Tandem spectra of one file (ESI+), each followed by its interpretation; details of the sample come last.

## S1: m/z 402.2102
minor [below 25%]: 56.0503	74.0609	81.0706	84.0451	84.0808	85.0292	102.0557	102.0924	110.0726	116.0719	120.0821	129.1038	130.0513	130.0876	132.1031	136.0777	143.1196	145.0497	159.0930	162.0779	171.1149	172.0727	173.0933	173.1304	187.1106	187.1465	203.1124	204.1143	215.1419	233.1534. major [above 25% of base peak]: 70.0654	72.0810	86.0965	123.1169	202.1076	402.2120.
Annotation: C19H32NO8+; most likely C19H31NO8 as [M+H]+. No structure assigned. Likely class: Carboxylic acids and derivatives. A better scan would help confirm this. Observed at 1.8 min.
Ranked candidates for C19H31NO8 [M+H]+: CC1(C)CC(OC(=O)CCC(=O)O)CC(C)(C)N1CCOC(=O)CCC(=O)O (in silico) (0.18); other (0.82)

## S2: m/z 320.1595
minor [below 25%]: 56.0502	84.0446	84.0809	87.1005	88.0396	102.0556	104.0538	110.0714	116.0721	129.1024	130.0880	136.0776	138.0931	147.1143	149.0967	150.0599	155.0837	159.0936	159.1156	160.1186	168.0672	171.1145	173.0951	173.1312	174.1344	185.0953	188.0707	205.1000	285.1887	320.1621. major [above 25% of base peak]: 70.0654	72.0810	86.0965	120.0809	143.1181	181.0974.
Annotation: [M+H]+ of C16H21N3O4; a weak lead is Pro-Gly-Phe, O=C(CNC(=O)C1CCCN1)NC(Cc1ccccc1)C(=O)O or something close to it. A better scan would help confirm this. Observed at 1.8 min.
Ranked candidates for C16H21N3O4 [M+H]+: Pro-Gly-Phe, O=C(CNC(=O)C1CCCN1)NC(Cc1ccccc1)C(=O)O (0.56); other (0.44)

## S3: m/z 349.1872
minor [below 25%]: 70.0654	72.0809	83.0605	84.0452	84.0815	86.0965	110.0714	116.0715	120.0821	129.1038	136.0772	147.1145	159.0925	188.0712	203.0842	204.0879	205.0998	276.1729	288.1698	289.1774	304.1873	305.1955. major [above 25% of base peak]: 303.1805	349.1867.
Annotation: Formula candidates: C17H25N4O4+ (90% of fragment height). Mass differences fit CH2O2 to 303.1805. Low-mass fragments fit 86.0965 C5H12N+, 72.0809 C4H10N+, 70.0654 C4H8N+. Commonly read as 86.0965 (leucine or isoleucine immonium), 70.0654 (proline immonium), though other structures fit. Observed at 1.8 min.

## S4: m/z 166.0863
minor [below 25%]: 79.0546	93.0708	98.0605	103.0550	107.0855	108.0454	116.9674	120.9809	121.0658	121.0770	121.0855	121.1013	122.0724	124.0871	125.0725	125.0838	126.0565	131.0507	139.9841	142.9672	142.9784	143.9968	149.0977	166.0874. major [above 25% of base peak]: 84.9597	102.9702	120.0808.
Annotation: [M+H]+ of C9H11NO2; best candidate, uncertain: Phenylalanine, NC(Cc1ccccc1)C(=O)O. Much of the strong signal is not assigned to this ion. Observed at 1.8 min.

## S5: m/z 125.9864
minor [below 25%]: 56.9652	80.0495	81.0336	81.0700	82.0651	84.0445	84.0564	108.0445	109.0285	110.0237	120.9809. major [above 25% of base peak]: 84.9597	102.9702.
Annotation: Probably not a sample metabolite as such: calcium adduct ion, CaC3H4NO2+. Observed at 1.8 min.

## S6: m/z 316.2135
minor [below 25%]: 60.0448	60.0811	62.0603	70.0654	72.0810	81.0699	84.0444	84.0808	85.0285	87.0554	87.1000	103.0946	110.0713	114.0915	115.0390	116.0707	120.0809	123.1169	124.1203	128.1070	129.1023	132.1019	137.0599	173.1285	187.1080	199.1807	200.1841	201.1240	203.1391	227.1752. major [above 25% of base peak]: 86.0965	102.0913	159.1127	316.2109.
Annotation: Best ion formula, uncertain: C16H30NO5+. This spectrum alone may not be enough to confirm it. Observed at 1.8 min.
Ranked candidates for C16H29NO5 [M+H]+: COC(=O)CCC(=O)OCCN1C(C)(C)CC(O)CC1(C)C (0.39); C=C(CC(=O)OC)OOCCN1C(C)(C)CC(O)CC1(C)C (0.06); other (0.55)

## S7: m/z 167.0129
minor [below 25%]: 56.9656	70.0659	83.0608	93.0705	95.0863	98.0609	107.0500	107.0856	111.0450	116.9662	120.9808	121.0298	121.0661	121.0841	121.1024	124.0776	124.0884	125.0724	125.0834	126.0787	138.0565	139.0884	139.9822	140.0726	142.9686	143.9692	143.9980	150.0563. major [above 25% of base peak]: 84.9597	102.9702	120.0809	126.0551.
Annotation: Reads as inorganic or metal-containing ion. A better scan would help confirm this. Observed at 1.8 min.

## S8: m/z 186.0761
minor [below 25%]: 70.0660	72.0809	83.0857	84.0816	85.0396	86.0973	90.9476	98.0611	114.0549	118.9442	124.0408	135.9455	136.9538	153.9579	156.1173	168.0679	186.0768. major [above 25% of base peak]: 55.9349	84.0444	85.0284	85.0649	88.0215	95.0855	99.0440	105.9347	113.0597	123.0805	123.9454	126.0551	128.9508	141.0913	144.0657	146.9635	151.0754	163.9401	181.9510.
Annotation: The ion is C8H12NO4+. Observed at 1.8 min.

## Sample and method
Source: Mus musculus
Acquired on: Q-Exactive
Preparation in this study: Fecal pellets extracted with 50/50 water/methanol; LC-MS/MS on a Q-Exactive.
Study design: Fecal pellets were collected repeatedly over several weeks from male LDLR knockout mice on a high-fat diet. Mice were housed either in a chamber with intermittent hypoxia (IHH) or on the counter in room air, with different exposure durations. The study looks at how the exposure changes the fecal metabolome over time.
This injection: treatment: room air control; cage: 4; time: collection 14; material: feces; extract: 50/50 water/methanol; latitude and longitude as deposited: 32.84 N, 117.26 W; dose: 8 weeks; genotype: LDLR knockout; medium: high-fat diet; setting: On counter
Dataset: Mouse Fecal Metabolites
